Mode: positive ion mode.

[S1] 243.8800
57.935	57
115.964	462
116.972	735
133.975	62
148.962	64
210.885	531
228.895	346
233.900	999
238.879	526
Reads as inorganic or metal-containing ion. Elutes at 657 s.

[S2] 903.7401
55.055	286	C4H7+
57.070	82	C4H9+
67.055	819	C5H7+
69.070	487	C5H9+
79.054	97	C6H7+
81.070	999	C6H9+
83.086	363	C6H11+
91.054	57	C7H7+
93.070	388	C7H9+
95.085	780	C7H11+
97.101	213	C7H13+
105.070	98	C8H9+
107.085	294	C8H11+
109.101	381	C8H13+
111.117	80	C8H15+
121.101	276	C9H13+
123.117	109	C9H15+
127.831	53
133.102	78	C10H13+
135.117	241	C10H15+
147.115	60
149.133	94	C11H17+
332.289	49
362.188	60
419.000	59
601.523	96
623.507	96
903.735	114	precursor
Likely formula C57H100O6 ([M+Na]+, ion C57H100NaO6+). Likely class: Glycerolipids. Elutes at 664 s.

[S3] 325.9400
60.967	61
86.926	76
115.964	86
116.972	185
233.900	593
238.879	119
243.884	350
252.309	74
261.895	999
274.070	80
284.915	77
Reads as inorganic or metal-containing ion. Elutes at 669 s.

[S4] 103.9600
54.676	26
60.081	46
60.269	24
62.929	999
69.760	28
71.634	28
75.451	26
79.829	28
Reads as inorganic or metal-containing ion. This scan alone may not settle the call. Elutes at 669 s.

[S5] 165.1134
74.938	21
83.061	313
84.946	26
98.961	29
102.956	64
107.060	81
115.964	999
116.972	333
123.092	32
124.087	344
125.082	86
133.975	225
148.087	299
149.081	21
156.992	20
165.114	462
Best ion formula, uncertain: C8H13N4+. This scan alone may not settle the call. Much of the strong signal is not assigned to this ion. Elutes at 671 s.

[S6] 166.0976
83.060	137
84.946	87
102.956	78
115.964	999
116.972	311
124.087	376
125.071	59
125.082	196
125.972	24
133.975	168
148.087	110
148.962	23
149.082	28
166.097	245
Ion formula C8H12N3O+; adduct and structure open. This scan alone may not settle the call. Much of the strong signal is not assigned to this ion. Elutes at 673 s.

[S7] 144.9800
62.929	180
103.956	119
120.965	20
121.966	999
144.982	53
Reads as inorganic or metal-containing ion. This scan alone may not settle the call. Elutes at 676 s.

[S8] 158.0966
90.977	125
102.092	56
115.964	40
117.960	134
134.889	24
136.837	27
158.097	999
Reads as inorganic or metal-containing ion. This scan alone may not settle the call. Elutes at 676 s.

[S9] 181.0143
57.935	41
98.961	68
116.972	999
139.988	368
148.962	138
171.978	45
Reads as inorganic or metal-containing ion. Elutes at 677 s.

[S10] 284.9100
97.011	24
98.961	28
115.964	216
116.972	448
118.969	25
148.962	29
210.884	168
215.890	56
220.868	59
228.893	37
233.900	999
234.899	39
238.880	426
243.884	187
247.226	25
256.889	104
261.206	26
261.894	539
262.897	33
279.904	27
Reads as inorganic or metal-containing ion. Elutes at 677 s.

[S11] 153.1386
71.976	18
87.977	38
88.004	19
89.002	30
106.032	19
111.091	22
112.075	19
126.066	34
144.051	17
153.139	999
Ion formula C9H17N2+; adduct and structure open. This scan alone may not settle the call. Elutes at 678 s.

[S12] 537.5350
281.295	287	C18H37N2+
282.279	999	C18H36NO+
283.282	86
299.305	233	C18H39N2O+
300.308	27
537.537	32	precursor
Tentatively N-[2-(hexadecanoylamino)ethyl]hexadecanamide, CCCCCCCCCCCCCCCC(=O)NCCNC(=O)CCCCCCCCCCCCCCC or a related isomer (C34H68N2O2, [M+H]+). Likely class: Fatty Acyls. Elutes at 680 s.
Chance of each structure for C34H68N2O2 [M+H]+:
- N-[2-(hexadecanoylamino)ethyl]hexadecanamide, CCCCCCCCCCCCCCCC(=O)NCCNC(=O)CCCCCCCCCCCCCCC, p=0.68
- none of these, p=0.32

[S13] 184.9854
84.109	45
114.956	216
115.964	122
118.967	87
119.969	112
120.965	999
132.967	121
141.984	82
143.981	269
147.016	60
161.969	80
Reads as inorganic or metal-containing ion. Elutes at 681 s.

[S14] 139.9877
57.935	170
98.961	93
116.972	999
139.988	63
Reads as inorganic or metal-containing ion. Elutes at 683 s.

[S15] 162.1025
105.034	62
121.076	49	C7H9N2+ (loss of C2H3N)
122.084	61	C7H10N2+•
162.103	999	precursor
Best ion formula, uncertain: C9H12N3+. Elutes at 684 s.

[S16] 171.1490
67.004	49
72.045	713	C3H6NO+ (loss of C6H13N)
83.086	97	C6H11+ (loss of C3H8N2O)
87.977	93
89.071	894	C3H9N2O+ (loss of C6H10)
100.967	48
116.972	301
166.205	54
171.150	999	precursor
Tentatively 3-Cyclohexyl-1,1-dimethylurea, CN(C)C(=O)NC1CCCCC1 (C9H18N2O, [M+H]+). Elutes at 685 s.
Chance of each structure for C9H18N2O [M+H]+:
- 3-Cyclohexyl-1,1-dimethylurea, CN(C)C(=O)NC1CCCCC1, p=0.57
- none of these, p=0.43

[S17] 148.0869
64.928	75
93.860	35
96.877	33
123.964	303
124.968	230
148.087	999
Ion formula C8H10N3+; adduct and structure open. This scan alone may not settle the call. Elutes at 686 s.

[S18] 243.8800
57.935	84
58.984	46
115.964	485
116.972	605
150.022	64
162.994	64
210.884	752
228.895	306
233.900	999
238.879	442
Reads as inorganic or metal-containing ion. Elutes at 688 s.

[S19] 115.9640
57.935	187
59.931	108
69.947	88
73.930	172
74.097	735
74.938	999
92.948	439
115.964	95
Reads as inorganic or metal-containing ion. Elutes at 690 s.

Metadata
Species: Mus musculus
Instrument: Q Exactive
Preparation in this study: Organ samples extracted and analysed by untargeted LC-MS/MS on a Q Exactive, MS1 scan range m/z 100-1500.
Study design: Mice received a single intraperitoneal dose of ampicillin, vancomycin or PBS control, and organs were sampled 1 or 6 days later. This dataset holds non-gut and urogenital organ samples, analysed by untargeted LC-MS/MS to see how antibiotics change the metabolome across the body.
Run details: sex: female
Data set: ABX 3D Mouse Plates 22-28
Accession: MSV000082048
